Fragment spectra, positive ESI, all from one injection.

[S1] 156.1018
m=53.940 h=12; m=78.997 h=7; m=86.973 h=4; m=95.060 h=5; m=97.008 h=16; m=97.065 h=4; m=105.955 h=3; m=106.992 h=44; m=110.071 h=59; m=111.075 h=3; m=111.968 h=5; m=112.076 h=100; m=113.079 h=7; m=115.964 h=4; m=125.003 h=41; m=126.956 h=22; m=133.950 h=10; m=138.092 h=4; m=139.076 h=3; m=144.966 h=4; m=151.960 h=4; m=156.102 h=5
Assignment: Composition C8H14NO2+; not identified further. Retention time: 0.8 min.

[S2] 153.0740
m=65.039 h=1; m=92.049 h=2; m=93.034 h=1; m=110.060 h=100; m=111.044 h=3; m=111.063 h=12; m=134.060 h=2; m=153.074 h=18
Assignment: Likely Acetaminophen, CC(=O)Nc1ccc(O)cc1 (C8H9NO2, [M+H]+). The selected precursor is its M+1 isotope peak. Retention time: 0.8 min.

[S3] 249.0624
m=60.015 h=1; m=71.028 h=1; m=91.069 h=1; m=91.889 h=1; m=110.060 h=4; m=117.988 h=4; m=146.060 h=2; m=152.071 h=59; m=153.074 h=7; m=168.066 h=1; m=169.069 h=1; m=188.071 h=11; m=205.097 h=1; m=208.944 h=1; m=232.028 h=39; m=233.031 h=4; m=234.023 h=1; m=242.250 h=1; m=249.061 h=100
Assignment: Low-mass fragments fit 152.071 C8H10NO2+, 110.060 C6H8NO+. Formula: undetermined. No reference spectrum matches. Retention time: 1.0 min.

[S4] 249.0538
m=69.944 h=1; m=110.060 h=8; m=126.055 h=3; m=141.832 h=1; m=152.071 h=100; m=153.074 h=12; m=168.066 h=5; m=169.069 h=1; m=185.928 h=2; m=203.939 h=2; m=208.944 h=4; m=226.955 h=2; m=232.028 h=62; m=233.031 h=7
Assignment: Likely Paracetamol sulfate, CC(=O)Nc1ccc(OS(=O)(=O)O)cc1 (C8H9NO5S, [M+NH4]+). Retention time: 1.1 min.
Chance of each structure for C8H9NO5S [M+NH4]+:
- Paracetamol sulfate, CC(=O)Nc1ccc(OS(=O)(=O)O)cc1 0.84
- none of these 0.16
Peak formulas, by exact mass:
- 110.060 C6H8NO+
- 152.071 C8H10NO2+ from *Oc1ccc(NC(C)=O)cc1
- 168.066 C8H10NO3+ loss of H3NO2S
- 232.028 C8H10NO5S+ loss of NH3

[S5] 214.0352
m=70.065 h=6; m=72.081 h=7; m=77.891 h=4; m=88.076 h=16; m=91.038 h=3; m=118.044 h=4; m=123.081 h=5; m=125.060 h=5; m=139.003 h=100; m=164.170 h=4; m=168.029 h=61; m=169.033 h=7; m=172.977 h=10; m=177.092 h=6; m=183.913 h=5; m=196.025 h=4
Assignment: Tentatively 5-((carboxymethyl)-carbamoyl)furan-2-carboxylic acid, O=C(O)CNC(=O)c1ccc(C(=O)O)o1 (C8H7NO6, [M+H]+). This scan alone may not settle the call. Retention time: 1.2 min.
Chance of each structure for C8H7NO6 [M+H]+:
- 5-((carboxymethyl)-carbamoyl)furan-2-carboxylic acid, O=C(O)CNC(=O)c1ccc(C(=O)O)o1 0.57
- none of these 0.43
Peak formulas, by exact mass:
- 168.029 C7H6NO4+ loss of CH2O2
- 196.025 C8H6NO5+ loss of H2O

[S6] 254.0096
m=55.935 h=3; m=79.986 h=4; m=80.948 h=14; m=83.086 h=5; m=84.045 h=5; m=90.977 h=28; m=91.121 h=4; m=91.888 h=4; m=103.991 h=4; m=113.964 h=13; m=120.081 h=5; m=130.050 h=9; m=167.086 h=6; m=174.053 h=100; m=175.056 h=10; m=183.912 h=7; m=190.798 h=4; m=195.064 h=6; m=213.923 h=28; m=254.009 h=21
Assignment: Likely Paracetamol sulfate, CC(=O)Nc1ccc(OS(=O)(=O)O)cc1 (C8H9NO5S, [M+Na]+). Retention time: 0.6 min.
Chance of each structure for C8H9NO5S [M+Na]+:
- Paracetamol sulfate, CC(=O)Nc1ccc(OS(=O)(=O)O)cc1 0.76
- Captan SO3, O=C1N=C(OS(=O)(=O)O)C2CC=CCC12 0.04
- none of these 0.20
Peak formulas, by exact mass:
- 84.045 C4H6NO+
- 113.964 C3NO2S+
- 130.050 C5H8NO3+
- 174.053 C8H9NNaO2+ loss of SO3
- 254.009 precursor

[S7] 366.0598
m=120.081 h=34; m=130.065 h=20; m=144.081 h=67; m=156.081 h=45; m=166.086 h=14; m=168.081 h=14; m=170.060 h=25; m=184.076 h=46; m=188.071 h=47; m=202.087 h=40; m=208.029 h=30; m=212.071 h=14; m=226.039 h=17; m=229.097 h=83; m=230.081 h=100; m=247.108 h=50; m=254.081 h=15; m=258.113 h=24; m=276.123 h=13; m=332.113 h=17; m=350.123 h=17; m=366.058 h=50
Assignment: Low-mass fragments fit 166.086 C9H12NO2+, 156.081 C11H10N+, 144.081 C10H10N+, 130.065 C9H8N+, 120.081 C8H10N+. Often a marker: 130.065 (indole methylene), 120.081 (phenylalanine immonium); isomers are possible. Formula: undetermined. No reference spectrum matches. Retention time: 0.5 min.

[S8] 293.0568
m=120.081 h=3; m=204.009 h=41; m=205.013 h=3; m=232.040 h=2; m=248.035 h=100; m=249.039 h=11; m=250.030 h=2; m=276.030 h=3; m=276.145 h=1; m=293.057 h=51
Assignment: Likely 3-(Cystein-S-yl)paracetamol, CC(=O)Nc1ccc(O)c(SCC(N)C(=O)O)c1 (C11H14N2O4S, [M+Na]+). Retention time: 0.5 min.
Chance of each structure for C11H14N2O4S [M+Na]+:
- 3-(Cystein-S-yl)paracetamol, CC(=O)Nc1ccc(O)c(SCC(N)C(=O)O)c1 0.75
- none of these 0.25
Peak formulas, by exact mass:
- 204.009 C8H7NNaO2S+ loss of C3H7NO2
- 248.035 C10H11NNaO3S+ loss of CH3NO
- 293.057 precursor

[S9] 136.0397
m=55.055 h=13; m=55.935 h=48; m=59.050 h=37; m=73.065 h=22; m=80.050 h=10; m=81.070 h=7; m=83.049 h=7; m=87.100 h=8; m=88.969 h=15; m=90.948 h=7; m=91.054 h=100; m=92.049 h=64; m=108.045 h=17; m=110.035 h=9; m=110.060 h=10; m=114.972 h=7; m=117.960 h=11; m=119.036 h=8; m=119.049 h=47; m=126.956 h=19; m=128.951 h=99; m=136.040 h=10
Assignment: Best ion formula, uncertain: C7H6NO2+. This scan alone may not settle the call. Some main peaks are unassigned, so the spectrum may be mixed. Retention time: 0.4 min.

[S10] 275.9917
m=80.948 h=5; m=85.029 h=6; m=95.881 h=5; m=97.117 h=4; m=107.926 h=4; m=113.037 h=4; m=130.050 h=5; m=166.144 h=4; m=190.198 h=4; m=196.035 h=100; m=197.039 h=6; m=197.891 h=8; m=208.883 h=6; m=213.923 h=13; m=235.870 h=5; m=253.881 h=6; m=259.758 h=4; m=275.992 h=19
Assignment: Precursor loses SO3 to 196.035. Low-mass fragments fit 85.029 C4H5O2+. Formula: undetermined. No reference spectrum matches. Retention time: 1.1 min.

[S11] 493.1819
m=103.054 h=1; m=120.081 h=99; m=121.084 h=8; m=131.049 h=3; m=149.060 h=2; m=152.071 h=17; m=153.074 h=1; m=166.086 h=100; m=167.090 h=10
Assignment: Low-mass fragments fit 152.071 C8H10NO2+, 120.081 C8H10N+. Often a marker: 120.081 (phenylalanine immonium); isomers are possible. Formula: undetermined. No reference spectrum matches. Retention time: 0.5 min.

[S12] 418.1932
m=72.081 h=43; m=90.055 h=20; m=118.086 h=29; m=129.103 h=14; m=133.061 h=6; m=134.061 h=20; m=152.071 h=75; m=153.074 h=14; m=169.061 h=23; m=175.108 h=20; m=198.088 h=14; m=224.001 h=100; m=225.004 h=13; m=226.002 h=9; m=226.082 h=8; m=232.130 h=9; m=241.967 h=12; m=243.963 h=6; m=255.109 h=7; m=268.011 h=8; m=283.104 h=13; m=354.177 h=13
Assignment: Ion C16H28N5O8+, likely [M+H]+ of C16H27N5O8; structure open. This scan alone may not settle the call. Retention time: 0.5 min.
Chance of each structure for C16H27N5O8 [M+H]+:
- CC(C)C(NC(=O)CNC(=O)CNC(=O)CNC(=O)C(N)CCC(=O)O)C(=O)O (in silico) 0.19
- none of these 0.81
Peak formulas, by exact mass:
- 72.081 C4H10N+
- 90.055 C3H8NO2+
- 118.086 C5H12NO2+
- 129.103 C6H13N2O+
- 133.061 C4H9N2O3+
- 134.061 C8H8NO+
- 152.071 C8H10NO2+
- 169.061 C7H9N2O3+
- 175.108 C7H15N2O3+
- 198.088 C8H12N3O3+
- 226.082 C9H12N3O4+
- 232.130 C9H18N3O4+
- 283.104 C11H15N4O5+
- 354.177 C15H24N5O5+ loss of CH2O2 + H2O

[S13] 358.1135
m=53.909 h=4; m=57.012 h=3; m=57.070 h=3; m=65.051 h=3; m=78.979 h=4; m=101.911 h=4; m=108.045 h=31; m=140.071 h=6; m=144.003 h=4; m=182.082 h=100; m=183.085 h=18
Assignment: [M+H]+ of C15H19NO9; a weak lead is COc1cc(NC(C)=O)ccc1OC1OC(C(=O)O)C(O)C(O)C1O or something close to it. Retention time: 0.6 min.
Chance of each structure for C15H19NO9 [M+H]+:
- COc1cc(NC(C)=O)ccc1OC1OC(C(=O)O)C(O)C(O)C1O 0.67
- COc1ccc(NC(C)=O)cc1OC1OC(C(=O)O)C(O)C(O)C1O (in silico) 0.03
- none of these 0.30
Peak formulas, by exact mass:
- 108.045 C6H6NO+
- 140.071 C7H10NO2+
- 182.082 C9H12NO3+

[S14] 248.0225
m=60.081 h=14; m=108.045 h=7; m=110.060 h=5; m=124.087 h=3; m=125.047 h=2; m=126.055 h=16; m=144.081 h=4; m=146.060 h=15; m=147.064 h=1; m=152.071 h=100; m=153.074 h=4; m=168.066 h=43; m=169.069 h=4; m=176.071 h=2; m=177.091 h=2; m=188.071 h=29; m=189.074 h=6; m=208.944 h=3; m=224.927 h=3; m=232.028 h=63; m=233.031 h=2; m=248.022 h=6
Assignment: Best ion formula, uncertain: C8H10NO6S+. Retention time: 1.4 min.
Chance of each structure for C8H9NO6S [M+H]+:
- (5-acetamido-2-hydroxyphenyl) hydrogen sulfate, CC(=O)Nc1ccc(O)c(OS(=O)(=O)O)c1 0.17
- CC(=O)Nc1ccc(OS(=O)(=O)O)c(O)c1 (in silico) 0.08
- 4-(acetylamino)-3-hydroxyphenyl hydrogen sulfate, CC(=O)Nc1ccc(OS(=O)(=O)O)cc1O 0.05
- none of these 0.70
Peak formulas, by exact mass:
- 108.045 C6H6NO+
- 110.060 C6H8NO+
- 126.055 C6H8NO2+
- 152.071 C8H10NO2+ loss of O4S
- 168.066 C8H10NO3+ loss of SO3
- 248.022 precursor

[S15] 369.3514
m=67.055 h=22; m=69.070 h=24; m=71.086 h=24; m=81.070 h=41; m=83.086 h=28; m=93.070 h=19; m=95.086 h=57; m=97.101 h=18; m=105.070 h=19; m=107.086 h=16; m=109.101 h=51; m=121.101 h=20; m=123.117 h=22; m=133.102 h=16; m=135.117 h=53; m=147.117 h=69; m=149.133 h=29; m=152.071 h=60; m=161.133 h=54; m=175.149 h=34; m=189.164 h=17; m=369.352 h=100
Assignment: [M+H-2H2O]+ of C27H48O2; a weak lead is 5-beta-cholestan-3-beta,6-beta-diol, CC(C)CCCC(C)C1CCC2C3CC(O)C4CC(O)CCC4(C)C3CCC12C or something close to it. Retention time: 0.5 min.
Peak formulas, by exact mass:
- 67.055 C5H7+
- 69.070 C5H9+
- 71.086 C5H11+
- 81.070 C6H9+
- 83.086 C6H11+
- 93.070 C7H9+
- 95.086 C7H11+
- 97.101 C7H13+
- 105.070 C8H9+
- 107.086 C8H11+
- 109.101 C8H13+
- 121.101 C9H13+
- 123.117 C9H15+
- 133.102 C10H13+
- 135.117 C10H15+
- 147.117 C11H15+
- 149.133 C11H17+
- 161.133 C12H17+
- 175.149 C13H19+
- 189.164 C14H21+
- 369.352 precursor

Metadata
Organism or sample type: Homo sapiens
Acquired on: Q Exactive
Study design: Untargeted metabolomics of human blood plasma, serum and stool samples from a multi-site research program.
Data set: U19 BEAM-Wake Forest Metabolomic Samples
